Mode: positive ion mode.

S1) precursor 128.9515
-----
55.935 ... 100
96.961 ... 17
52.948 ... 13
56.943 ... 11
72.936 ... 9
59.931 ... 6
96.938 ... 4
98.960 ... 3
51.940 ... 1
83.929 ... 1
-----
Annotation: Likely inorganic or metal-containing ion.

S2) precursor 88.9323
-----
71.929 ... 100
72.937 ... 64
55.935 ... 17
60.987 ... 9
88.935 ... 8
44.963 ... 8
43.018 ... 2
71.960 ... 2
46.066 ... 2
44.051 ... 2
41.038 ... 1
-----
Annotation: Likely inorganic or metal-containing ion.

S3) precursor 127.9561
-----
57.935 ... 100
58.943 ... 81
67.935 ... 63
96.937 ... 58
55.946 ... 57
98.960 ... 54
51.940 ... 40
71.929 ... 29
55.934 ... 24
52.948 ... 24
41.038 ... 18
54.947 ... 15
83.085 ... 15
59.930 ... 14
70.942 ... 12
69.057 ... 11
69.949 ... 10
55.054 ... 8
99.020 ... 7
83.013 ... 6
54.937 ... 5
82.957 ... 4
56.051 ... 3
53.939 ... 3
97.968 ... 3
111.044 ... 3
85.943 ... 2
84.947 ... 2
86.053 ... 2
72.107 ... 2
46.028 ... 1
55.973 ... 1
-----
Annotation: Likely inorganic or metal-containing ion.

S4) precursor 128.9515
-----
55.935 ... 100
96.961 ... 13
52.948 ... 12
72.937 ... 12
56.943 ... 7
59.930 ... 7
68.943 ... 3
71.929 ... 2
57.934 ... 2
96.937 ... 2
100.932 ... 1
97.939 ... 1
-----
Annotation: Likely inorganic or metal-containing ion.

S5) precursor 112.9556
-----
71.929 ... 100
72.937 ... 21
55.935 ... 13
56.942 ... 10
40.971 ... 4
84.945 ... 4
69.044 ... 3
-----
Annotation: Likely inorganic or metal-containing ion.

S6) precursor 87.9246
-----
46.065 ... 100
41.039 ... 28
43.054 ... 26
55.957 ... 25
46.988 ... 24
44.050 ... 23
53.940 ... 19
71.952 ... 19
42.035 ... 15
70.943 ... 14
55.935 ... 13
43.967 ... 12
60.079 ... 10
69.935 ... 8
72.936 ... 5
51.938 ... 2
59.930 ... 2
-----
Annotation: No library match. Formula: undetermined.

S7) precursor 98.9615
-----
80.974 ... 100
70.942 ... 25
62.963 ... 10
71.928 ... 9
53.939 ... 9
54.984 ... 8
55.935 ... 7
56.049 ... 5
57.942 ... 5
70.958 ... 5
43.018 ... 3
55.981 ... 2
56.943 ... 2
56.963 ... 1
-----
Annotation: Likely inorganic or metal-containing ion.

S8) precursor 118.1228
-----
59.073 ... 100
58.066 ... 93 C3H8N+ (C3H8O lost)
44.050 ... 57 C2H6N+ (C4H10O lost)
45.034 ... 33 C2H5O+ (C4H11N lost)
72.081 ... 28 C4H10N+ (C2H6O lost)
100.112 ... 23 C6H14N+ (H2O lost)
118.122 ... 11 precursor
74.097 ... 9 C4H12N+ (C2H4O lost)
72.937 ... 7
46.066 ... 7 C2H8N+ (C4H8O lost)
71.930 ... 5
67.935 ... 4
85.938 ... 3
55.934 ... 3
70.065 ... 2
76.934 ... 2
73.938 ... 2
102.055 ... 2
53.940 ... 2
60.986 ... 1
57.057 ... 1
46.988 ... 1
-----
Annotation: Likely N,N-Diethylethanolamine, CCN(CC)CCO (C6H15NO, [M+H]+). Likely class: Organonitrogen compounds.
Chance of each structure for C6H15NO [M+H]+: N,N-Diethylethanolamine, CCN(CC)CCO (0.80) | other (0.20)

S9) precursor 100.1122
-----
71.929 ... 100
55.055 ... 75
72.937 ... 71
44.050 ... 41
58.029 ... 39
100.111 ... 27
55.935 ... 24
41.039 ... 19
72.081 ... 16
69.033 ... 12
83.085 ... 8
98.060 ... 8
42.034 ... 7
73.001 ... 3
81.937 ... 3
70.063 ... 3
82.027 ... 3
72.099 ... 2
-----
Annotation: Likely formula C6H13N ([M+H]+, ion C6H14N+).

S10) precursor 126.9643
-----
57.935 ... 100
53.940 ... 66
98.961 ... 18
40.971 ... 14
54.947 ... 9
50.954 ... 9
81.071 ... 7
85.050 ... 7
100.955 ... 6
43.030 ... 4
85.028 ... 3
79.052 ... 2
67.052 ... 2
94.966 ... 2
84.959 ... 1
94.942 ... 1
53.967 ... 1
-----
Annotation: Likely inorganic or metal-containing ion.

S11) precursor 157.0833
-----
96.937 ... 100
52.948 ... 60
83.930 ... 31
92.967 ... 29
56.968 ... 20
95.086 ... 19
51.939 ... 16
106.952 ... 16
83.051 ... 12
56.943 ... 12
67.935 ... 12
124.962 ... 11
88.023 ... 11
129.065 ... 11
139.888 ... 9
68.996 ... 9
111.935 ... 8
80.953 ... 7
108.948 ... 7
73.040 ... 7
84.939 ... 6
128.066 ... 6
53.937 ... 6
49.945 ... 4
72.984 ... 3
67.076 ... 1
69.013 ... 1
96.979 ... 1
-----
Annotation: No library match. Formula: undetermined.

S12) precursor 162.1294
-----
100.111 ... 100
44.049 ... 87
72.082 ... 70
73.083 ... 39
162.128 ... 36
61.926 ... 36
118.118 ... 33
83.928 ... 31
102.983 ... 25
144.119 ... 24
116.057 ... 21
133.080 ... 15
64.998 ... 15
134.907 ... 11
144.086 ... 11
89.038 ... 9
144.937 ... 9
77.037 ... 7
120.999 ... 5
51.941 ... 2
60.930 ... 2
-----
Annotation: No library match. Formula: undetermined. Precursor loses H2O to 144.119. By mass alone: 100.111 C6H14N+, 44.049 C2H6N+.

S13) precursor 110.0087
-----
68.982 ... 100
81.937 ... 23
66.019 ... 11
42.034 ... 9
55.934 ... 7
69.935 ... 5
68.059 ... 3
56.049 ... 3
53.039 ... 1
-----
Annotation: Likely inorganic or metal-containing ion.

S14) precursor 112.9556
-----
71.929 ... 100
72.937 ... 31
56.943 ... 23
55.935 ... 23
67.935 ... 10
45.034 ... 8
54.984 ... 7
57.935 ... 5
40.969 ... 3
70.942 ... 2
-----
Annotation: Likely inorganic or metal-containing ion.

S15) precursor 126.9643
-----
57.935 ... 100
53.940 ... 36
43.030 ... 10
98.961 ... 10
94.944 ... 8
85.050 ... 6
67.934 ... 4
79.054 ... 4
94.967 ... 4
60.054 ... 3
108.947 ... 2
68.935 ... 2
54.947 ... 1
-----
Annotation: Likely inorganic or metal-containing ion.

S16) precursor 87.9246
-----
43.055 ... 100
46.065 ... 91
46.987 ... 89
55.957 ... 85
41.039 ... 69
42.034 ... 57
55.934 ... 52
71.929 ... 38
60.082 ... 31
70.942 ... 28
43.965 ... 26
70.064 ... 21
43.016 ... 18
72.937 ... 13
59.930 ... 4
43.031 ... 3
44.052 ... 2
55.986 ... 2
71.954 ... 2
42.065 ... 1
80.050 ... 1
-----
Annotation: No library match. Formula: undetermined.

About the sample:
Sample origin: Homo sapiens
MS platform: 6545 Q-TOF LC/MS
Dataset: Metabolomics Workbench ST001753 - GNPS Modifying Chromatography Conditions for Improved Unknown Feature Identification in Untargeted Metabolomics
Tags: GNPS
MassIVE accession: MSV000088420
